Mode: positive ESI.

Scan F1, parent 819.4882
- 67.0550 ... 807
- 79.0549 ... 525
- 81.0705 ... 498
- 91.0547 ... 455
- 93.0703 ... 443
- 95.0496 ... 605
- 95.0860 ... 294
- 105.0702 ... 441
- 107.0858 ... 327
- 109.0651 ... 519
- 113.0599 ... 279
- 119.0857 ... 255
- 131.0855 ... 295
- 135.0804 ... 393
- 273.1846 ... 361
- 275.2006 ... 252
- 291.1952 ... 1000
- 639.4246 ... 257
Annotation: Low-mass fragments fit 135.0804 C9H11O+, 131.0855 C10H11+, 119.0857 C9H11+, 113.0599 C6H9O2+, 109.0651 C7H9O+, 107.0858 C8H11+, 105.0702 C8H9+, 95.0860 C7H11+, 95.0496 C6H7O+, 93.0703 C7H9+, 91.0547 C7H7+, 81.0705 C6H9+, 79.0549 C6H7+. Commonly read as 91.0547 (benzyl or tropylium), though other structures fit. Energy setting: 27.5.

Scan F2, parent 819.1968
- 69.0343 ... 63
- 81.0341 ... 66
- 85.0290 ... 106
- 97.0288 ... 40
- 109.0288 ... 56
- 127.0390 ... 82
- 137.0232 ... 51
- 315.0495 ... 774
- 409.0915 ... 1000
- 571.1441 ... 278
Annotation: Low-mass fragments fit 137.0232 C7H5O3+, 127.0390 C6H7O3+, 109.0288 C6H5O2+, 85.0290 C4H5O2+, 81.0341 C5H5O+. Energy setting: 27.5.

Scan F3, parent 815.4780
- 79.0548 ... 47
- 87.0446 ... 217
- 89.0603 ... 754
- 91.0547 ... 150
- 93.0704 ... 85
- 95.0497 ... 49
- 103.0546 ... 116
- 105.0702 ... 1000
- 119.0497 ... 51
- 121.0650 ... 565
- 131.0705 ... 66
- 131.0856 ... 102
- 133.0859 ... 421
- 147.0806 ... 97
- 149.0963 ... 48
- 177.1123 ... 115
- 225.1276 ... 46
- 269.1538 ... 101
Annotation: Low-mass fragments fit 133.0859 C6H13O3+, 131.0856 C10H11+, 131.0705 C6H11O3+, 121.0650 C8H9O+, 105.0702 C8H9+, 103.0546 C8H7+, 93.0704 C7H9+, 91.0547 C7H7+, 89.0603 C4H9O2+, 87.0446 C4H7O2+. Commonly read as 133.0859 (polyethylene glycol unit), 91.0547 (benzyl or tropylium), 89.0603 (polyethylene glycol unit), though other structures fit. Energy setting: 27.5.

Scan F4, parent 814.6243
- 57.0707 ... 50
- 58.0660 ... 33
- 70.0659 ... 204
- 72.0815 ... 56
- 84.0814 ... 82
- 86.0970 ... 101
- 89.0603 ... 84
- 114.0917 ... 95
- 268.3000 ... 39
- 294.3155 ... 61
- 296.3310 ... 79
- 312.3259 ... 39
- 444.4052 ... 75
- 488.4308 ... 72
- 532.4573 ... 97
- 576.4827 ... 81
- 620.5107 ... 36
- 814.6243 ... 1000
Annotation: Low-mass fragments fit 114.0917 C6H12NO+, 89.0603 C4H9O2+, 86.0970 C5H12N+, 84.0814 C5H10N+. Commonly read as 89.0603 (polyethylene glycol unit), 84.0814 (lysine or pipecolate immonium), though other structures fit. Energy setting: 27.5.

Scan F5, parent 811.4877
- 70.0658 ... 48
- 87.0446 ... 250 "C4H7O2+"
- 89.0602 ... 1000 "C4H9O2+"
- 107.0706 ... 57 "C4H11O3+"
- 131.0703 ... 58 "C6H11O3+"
- 133.0859 ... 542 "C6H13O3+"
- 177.1121 ... 145 "C8H17O4+"
Annotation: Best ion formula, uncertain: C36H75O19+. Likely class: Organooxygen compounds. Confidence 0.73. Energy setting: 27.5.

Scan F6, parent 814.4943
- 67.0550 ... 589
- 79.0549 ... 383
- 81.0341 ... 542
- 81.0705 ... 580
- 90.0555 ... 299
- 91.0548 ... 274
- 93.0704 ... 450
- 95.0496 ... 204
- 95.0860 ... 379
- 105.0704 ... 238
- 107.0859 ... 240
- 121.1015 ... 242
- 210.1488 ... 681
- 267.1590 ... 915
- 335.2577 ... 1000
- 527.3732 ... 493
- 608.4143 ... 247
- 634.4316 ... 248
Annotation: Mass differences fit C6H12O6 to 634.4316. Low-mass fragments fit 121.1015 C9H13+, 107.0859 C8H11+, 105.0704 C8H9+, 95.0860 C7H11+, 95.0496 C6H7O+, 93.0704 C7H9+, 91.0548 C7H7+, 90.0555 C3H8NO2+, 81.0705 C6H9+, 81.0341 C5H5O+, 79.0549 C6H7+. Commonly read as 91.0548 (benzyl or tropylium), though other structures fit. Energy setting: 27.5.

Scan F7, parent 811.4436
- 61.0292 ... 55 "C2H5O2+"
- 67.0550 ... 66 "C5H7+"
- 69.0343 ... 34 "C4H5O+"
- 69.0706 ... 34 "C5H9+"
- 73.0290 ... 49 "C3H5O2+"
- 79.0549 ... 53 "C6H7+"
- 81.0341 ... 59 "C5H5O+"
- 81.0705 ... 63 "C6H9+"
- 85.0290 ... 50 "C4H5O2+"
- 91.0547 ... 56 "C7H7+"
- 93.0704 ... 50 "C7H9+"
- 97.0288 ... 47 "C5H5O2+"
- 105.0702 ... 41 "C8H9+"
- 243.0841 ... 42 "C9H16NaO6+"
- 283.1519 ... 40 "C13H24NaO5+"
- 501.2355 ... 124 "C24H37O11+"
- 551.2837 ... 78 "C27H44NaO10+"
- 811.4440 ... 1000 "C40H68NaO15+ precursor"
Annotation: Best ion formula, uncertain: C40H68NaO15+. Confidence 0.56. Energy setting: 27.5.

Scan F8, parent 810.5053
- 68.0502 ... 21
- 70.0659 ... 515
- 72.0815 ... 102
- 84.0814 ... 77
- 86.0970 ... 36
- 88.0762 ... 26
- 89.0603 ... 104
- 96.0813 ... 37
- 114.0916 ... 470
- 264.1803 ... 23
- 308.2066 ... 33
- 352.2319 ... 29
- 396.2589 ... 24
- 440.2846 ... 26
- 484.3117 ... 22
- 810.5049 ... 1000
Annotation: Low-mass fragments fit 114.0916 C6H12NO+, 96.0813 C6H10N+, 89.0603 C4H9O2+, 88.0762 C4H10NO+, 86.0970 C5H12N+, 84.0814 C5H10N+. Commonly read as 89.0603 (polyethylene glycol unit), though other structures fit. Energy setting: 27.5.

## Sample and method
Study organism: Cucurbita moschata
Mass spectrometer: Q Exactive
Title: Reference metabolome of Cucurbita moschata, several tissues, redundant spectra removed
